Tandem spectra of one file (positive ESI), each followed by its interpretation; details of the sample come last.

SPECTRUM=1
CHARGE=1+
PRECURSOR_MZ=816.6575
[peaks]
[81.0704, 13] "C6H9+",
[95.0860, 16] "C7H11+",
[119.0857, 11] "C9H11+",
[262.2528, 75] "C18H32N+",
[263.2567, 12],
[280.2633, 58] "C18H34NO+",
[281.2671, 14],
[298.2738, 25] "C18H36NO2+",
[618.5816, 21] "C40H76NO3+",
[619.5848, 10] "C44H75O+",
[636.5923, 100] "C40H78NO4+",
[637.5956, 52] "C44H77O2+",
[654.6023, 27] "C40H80NO5+",
[655.6065, 15] "C44H79O3+"
//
Ion C46H90NO10+, likely [M+H]+ of C46H89NO10; structure open. Retention time: 5.9 min.

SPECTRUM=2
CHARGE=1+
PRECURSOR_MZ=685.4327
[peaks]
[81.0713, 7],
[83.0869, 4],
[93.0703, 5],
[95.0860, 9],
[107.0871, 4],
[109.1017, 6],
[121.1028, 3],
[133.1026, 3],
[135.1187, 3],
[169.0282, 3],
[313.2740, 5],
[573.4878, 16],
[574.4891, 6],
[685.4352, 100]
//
Tentative composition C42H63NaO4P+. Another ion of the same compound would help confirm this. Retention time: 5.9 min.

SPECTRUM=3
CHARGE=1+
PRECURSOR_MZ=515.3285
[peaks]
[197.0363, 12] "C9H10O3P+",
[215.0465, 5] "C9H12O4P+",
[291.0778, 45] "C15H16O4P+",
[292.0814, 11],
[347.1404, 62] "C19H24O4P+",
[348.1438, 15],
[387.2077, 4] "C23H32O3P+",
[403.2031, 100] "C23H32O4P+",
[404.2065, 30],
[405.2126, 4],
[459.2655, 41] "C27H40O4P+",
[460.2687, 16],
[461.2764, 3],
[515.3277, 13] "precursor"
//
Ion C31H48O4P+, likely [M+H]+ of C31H47O4P; structure open. Retention time: 6.0 min.
Candidates for C31H47O4P [M+H]+, with the chance of each: CC(=O)CP(=O)(Oc1ccc(C(C)(C)C)cc1C(C)(C)C)Oc1ccc(C(C)(C)C)cc1C(C)(C)C (in silico) (0.06); CC(C)(C)c1cc2c(c(C(C)(C)C)c1)OP(=O)(O)Oc1c(cc(C(C)(C)C)cc1C(C)(C)C)CCC2 (0.06); something else (0.88)

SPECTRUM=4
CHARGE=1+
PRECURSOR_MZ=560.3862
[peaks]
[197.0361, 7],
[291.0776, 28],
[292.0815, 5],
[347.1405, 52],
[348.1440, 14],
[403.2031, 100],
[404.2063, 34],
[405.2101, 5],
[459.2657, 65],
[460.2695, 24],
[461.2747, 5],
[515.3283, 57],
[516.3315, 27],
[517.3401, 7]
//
Ranked ion formulas (unconfirmed): C33H55NO4P+ (53% of fragment height). Neutral losses: C2H7N to 515.3283. Retention time: 6.0 min.

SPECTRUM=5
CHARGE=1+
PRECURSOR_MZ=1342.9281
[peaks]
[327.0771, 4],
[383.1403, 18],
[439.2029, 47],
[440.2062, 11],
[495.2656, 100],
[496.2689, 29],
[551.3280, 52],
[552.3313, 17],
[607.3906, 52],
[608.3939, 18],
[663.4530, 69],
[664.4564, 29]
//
Tentative composition C84H130NO8P2+. Another ion of the same compound would help confirm this. Some main peaks are unassigned, so the spectrum may be mixed. Retention time: 6.0 min.

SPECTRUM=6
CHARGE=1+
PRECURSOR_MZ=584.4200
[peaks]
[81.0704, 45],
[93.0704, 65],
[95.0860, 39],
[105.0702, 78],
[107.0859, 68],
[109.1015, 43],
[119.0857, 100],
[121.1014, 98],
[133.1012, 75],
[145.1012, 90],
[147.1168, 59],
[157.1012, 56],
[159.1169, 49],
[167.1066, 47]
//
Low-mass fragments fit 159.1169 C12H15+, 157.1012 C12H13+, 147.1168 C11H15+, 145.1012 C11H13+, 133.1012 C10H13+, 119.0857 C9H11+, 109.1015 C8H13+, 107.0859 C8H11+, 105.0702 C8H9+, 95.0860 C7H11+, 93.0704 C7H9+, 81.0704 C6H9+. Retention time: 6.0 min.

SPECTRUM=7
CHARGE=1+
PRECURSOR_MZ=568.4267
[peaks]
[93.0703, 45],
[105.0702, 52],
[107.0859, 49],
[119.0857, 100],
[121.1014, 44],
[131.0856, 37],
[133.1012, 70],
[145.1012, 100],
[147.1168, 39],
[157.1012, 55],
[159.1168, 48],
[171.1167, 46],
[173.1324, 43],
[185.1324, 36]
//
Ranked ion formulas (unconfirmed): C38H54N3O+ (100% of fragment height). Low-mass fragments fit 173.1324 C13H17+, 171.1167 C13H15+, 159.1168 C12H15+, 157.1012 C12H13+, 147.1168 C11H15+, 145.1012 C11H13+, 133.1012 C10H13+, 131.0856 C10H11+, 119.0857 C9H11+, 107.0859 C8H11+, 105.0702 C8H9+, 93.0703 C7H9+. Retention time: 6.0 min.

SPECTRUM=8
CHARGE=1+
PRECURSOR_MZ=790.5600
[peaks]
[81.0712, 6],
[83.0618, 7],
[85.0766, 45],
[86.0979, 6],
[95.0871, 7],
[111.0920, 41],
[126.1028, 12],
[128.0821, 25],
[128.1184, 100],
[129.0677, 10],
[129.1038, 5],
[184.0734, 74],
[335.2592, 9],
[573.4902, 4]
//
Tentative composition C42H81NO10P+. This scan alone may not settle the call. Retention time: 6.0 min.

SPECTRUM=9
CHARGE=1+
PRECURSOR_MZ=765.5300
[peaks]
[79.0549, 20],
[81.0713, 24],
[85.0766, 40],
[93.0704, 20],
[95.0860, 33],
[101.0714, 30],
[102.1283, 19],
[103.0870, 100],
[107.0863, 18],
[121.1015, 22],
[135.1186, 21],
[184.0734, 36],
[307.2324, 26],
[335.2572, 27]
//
Low-mass fragments fit 107.0863 C8H11+, 103.0870 C4H11N2O+, 102.1283 C6H16N+, 101.0714 C4H9N2O+, 95.0860 C7H11+, 93.0704 C7H9+, 85.0766 C4H9N2+, 79.0549 C6H7+. Retention time: 6.0 min.

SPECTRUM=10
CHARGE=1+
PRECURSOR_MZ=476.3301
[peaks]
[235.0516, 33] "C12H12O3P+",
[251.0464, 20],
[291.1141, 54] "C16H20O3P+",
[292.1175, 11],
[307.1089, 16],
[311.2940, 9],
[347.1767, 100] "C20H28O3P+",
[348.1801, 26],
[363.1714, 19],
[364.1747, 11],
[403.2394, 40] "C24H36O3P+",
[404.2429, 13],
[459.3018, 17] "C28H44O3P+",
[460.3051, 7]
//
Tentatively bis(2,4-ditert-butylphenyl) hydrogen phosphite, CC(C)(C)c1ccc(OP(O)Oc2ccc(C(C)(C)C)cc2C(C)(C)C)c(C(C)(C)C)c1 (C28H43O3P, [M+NH4]+). Retention time: 6.1 min.
Candidates for C28H43O3P [M+NH4]+, with the chance of each: bis(2,4-ditert-butylphenyl) hydrogen phosphite, CC(C)(C)c1ccc(OP(O)Oc2ccc(C(C)(C)C)cc2C(C)(C)C)c(C(C)(C)C)c1 (0.56); something else (0.44)

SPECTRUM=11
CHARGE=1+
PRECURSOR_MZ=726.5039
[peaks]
[79.0549, 20] "C6H7+",
[81.0705, 39] "C6H9+",
[93.0713, 29],
[95.0860, 39] "C7H11+",
[107.0859, 18] "C8H11+",
[109.1016, 19] "C8H13+",
[121.1013, 23],
[135.1168, 17] "C10H15+",
[169.0262, 13] "C4H10O5P+",
[597.4871, 100],
[598.4904, 49],
[599.4995, 26],
[685.4357, 20],
[686.4407, 12]
//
Composition C40H73NO8P+; not identified further. Retention time: 6.1 min.

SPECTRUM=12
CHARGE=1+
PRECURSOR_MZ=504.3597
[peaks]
[235.0515, 30],
[291.1141, 54] "C18H15N2O2+",
[292.1185, 12],
[311.3008, 7],
[321.1307, 8],
[347.1767, 100] "C22H23N2O2+",
[348.1805, 34],
[363.1733, 10],
[377.1897, 12],
[403.2395, 55] "C26H31N2O2+",
[404.2429, 17],
[433.2582, 8],
[459.3030, 25] "C30H39N2O2+",
[460.3045, 11]
//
Tentative composition C32H46N3O2+. This scan alone may not settle the call. Retention time: 6.1 min.

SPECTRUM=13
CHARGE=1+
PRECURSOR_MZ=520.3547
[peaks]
[251.0464, 46] "C12H12O4P+",
[252.0499, 7],
[307.1090, 59] "C16H20O4P+",
[308.1125, 13],
[311.2945, 4],
[363.1716, 100] "C20H28O4P+",
[364.1751, 32],
[419.2342, 49] "C24H36O4P+",
[420.2375, 18],
[475.2967, 22] "C28H44O4P+",
[476.3003, 11],
[520.3527, 8] "precursor"
//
Tentatively bis(2,4-ditert-butylphenyl) ethyl phosphate, CCOP(=O)(Oc1ccc(C(C)(C)C)cc1C(C)(C)C)Oc1ccc(C(C)(C)C)cc1C(C)(C)C (C30H47O4P, [M+NH4]+). Retention time: 6.1 min.
Candidates for C30H47O4P [M+NH4]+, with the chance of each: bis(2,4-ditert-butylphenyl) ethyl phosphate, CCOP(=O)(Oc1ccc(C(C)(C)C)cc1C(C)(C)C)Oc1ccc(C(C)(C)C)cc1C(C)(C)C (0.67); something else (0.33)

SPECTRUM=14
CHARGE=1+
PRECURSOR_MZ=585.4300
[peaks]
[93.0703, 41] "C7H9+",
[95.0859, 31] "C7H11+",
[105.0702, 45] "C8H9+",
[107.0859, 37] "C8H11+",
[109.1027, 32],
[112.0872, 100],
[119.0858, 62] "C9H11+",
[121.1013, 64],
[133.1011, 42] "C10H13+",
[145.1012, 56] "C11H13+",
[147.1168, 38] "C11H15+",
[157.1012, 36] "C12H13+",
[159.1168, 35] "C12H15+",
[167.1066, 30] "C10H15O2+"
//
Tentatively Antheraxanthin, CC(C=CC=C(C)C=CC1=C(C)CC(O)CC1(C)C)=CC=CC=C(C)C=CC=C(C)C=CC12OC1(C)CC(O)CC2(C)C (C40H56O3, [M+H]+). Retention time: 6.1 min.
Candidates for C40H56O3 [M+H]+, with the chance of each: Antheraxanthin, CC(C=CC=C(C)C=CC1=C(C)CC(O)CC1(C)C)=CC=CC=C(C)C=CC=C(C)C=CC12OC1(C)CC(O)CC2(C)C (0.52); Flavoxanthin, CC(C=CC=C(C)C=CC1C(C)=CC(O)CC1(C)C)=CC=CC=C(C)C=CC=C(C)C1C=C2C(C)(C)CC(O)CC2(C)O1 (0.14); CC(C=CC=C(C)C=CC1C(C)=CC(O)CC1(C)C)=CC=CC=C(C)C=CC=C(C)C=CC1(O)C(C)=CC(O)CC1(C)C (0.07); something else (0.27)

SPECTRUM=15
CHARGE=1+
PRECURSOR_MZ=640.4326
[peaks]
[93.0703, 46] "C7H9+",
[95.0859, 40] "C7H11+",
[105.0703, 47] "C8H9+",
[107.0857, 52] "C8H11+",
[109.1014, 39] "C8H13+",
[119.0857, 82] "C9H11+",
[121.1015, 49],
[131.0855, 39] "C10H11+",
[133.1012, 100] "C10H13+",
[145.1011, 90] "C11H13+",
[147.1169, 39] "C11H15+",
[157.1010, 41] "C12H13+",
[159.1167, 50] "C12H15+",
[227.1279, 40] "C12H19O4+"
//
Tentative composition C42H58NO4+. Retention time: 6.1 min.

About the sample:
Sample origin: Zea mays
MS platform: Q-Exactive
Study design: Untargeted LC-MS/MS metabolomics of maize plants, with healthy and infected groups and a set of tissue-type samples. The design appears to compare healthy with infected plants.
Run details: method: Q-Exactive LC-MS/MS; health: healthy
Study: 3D-Maize I
MassIVE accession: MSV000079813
